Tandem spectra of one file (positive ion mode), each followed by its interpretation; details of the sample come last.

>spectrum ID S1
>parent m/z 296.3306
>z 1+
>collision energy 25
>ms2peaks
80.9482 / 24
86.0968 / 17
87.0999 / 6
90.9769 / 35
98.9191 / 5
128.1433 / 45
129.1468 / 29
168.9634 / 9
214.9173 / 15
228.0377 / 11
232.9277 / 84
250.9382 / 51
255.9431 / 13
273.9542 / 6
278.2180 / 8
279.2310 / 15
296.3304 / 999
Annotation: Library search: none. No formula scored well. Fragments with one fitting formula: 128.1433 C8H18N+, 86.0968 C5H12N+. RT 183 s.

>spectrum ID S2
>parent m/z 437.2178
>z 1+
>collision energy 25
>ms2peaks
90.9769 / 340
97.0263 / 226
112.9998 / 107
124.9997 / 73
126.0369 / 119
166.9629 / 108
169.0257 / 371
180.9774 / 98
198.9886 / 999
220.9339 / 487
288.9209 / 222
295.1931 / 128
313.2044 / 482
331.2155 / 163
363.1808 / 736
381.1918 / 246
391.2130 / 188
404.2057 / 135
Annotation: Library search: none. No formula scored well. Precursor loses CH2O2 to 391.2130. RT 184 s.

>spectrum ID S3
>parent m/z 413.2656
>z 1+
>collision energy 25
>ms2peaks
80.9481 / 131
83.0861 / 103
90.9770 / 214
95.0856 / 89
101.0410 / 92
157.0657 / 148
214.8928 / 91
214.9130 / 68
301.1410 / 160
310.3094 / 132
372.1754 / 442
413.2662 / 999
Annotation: Composition C21H42KO5+; not identified further. This ion alone may not settle the call. RT 184 s.

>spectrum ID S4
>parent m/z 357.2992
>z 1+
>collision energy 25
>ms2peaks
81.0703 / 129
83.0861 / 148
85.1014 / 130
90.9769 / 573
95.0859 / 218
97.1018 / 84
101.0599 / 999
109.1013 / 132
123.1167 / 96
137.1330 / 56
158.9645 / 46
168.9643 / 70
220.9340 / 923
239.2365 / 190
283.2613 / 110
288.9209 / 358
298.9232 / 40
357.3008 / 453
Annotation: Best ion formula, uncertain: C21H41O4+. RT 184 s.

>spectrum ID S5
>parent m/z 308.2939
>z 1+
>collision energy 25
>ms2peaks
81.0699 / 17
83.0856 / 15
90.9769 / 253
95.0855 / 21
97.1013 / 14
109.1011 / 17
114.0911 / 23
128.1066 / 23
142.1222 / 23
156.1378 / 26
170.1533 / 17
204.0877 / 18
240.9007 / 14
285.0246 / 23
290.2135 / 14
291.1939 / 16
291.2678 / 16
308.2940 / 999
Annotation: Best ion formula, uncertain: C20H38NO+. RT 185 s.

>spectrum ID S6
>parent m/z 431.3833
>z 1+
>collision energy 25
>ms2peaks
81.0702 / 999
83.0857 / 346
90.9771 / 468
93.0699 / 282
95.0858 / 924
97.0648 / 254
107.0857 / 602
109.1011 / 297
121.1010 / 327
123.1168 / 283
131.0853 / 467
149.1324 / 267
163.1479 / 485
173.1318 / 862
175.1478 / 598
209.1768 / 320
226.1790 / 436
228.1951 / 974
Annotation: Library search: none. No formula scored well. Fragments with one fitting formula: 163.1479 C12H19+, 149.1324 C11H17+, 131.0853 C10H11+, 123.1168 C9H15+, 121.1010 C9H13+, 109.1011 C8H13+, 107.0857 C8H11+, 97.0648 C6H9O+, 95.0858 C7H11+, 93.0699 C7H9+, 83.0857 C6H11+, 81.0702 C6H9+. RT 186 s.

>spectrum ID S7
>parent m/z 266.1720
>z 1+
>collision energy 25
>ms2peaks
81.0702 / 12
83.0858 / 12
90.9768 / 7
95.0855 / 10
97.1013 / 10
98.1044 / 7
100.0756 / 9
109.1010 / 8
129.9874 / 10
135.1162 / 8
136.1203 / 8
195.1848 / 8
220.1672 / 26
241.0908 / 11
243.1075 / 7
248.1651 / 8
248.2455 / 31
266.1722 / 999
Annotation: Best ion formula, uncertain: C13H25NNaO3+. A better scan would help confirm this. RT 186 s.

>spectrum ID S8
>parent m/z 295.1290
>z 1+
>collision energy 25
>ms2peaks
86.0968 / 350 (C5H12N+)
90.9770 / 154
96.9220 / 37
128.1432 / 999 (C8H18N+)
137.0594 / 42
158.9640 / 53
164.9195 / 72
266.8923 / 61
277.2154 / 92
295.1288 / 400 (C15H23N2S2+ (precursor))
Annotation: Likely formula C15H22N2S2 ([M+H]+, ion C15H23N2S2+). RT 186 s.
Candidates for C15H22N2S2 [M+H]+, with the chance of each: CC(C)N(CCSc1nc2ccccc2s1)C(C)C (in silico) (15%) | N-(1,3-benzothiazol-2-ylsulfanyl)-N-butylbutan-1-amine, CCCCN(CCCC)Sc1nc2ccccc2s1 (4%) | something else (81%)

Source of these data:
Sample origin: Homo sapiens
Mass spectrometer: ABI Sciex 6600 TripleTOF
Material: Cultured cells
Strain: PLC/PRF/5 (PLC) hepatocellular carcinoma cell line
Genotype: wild type
This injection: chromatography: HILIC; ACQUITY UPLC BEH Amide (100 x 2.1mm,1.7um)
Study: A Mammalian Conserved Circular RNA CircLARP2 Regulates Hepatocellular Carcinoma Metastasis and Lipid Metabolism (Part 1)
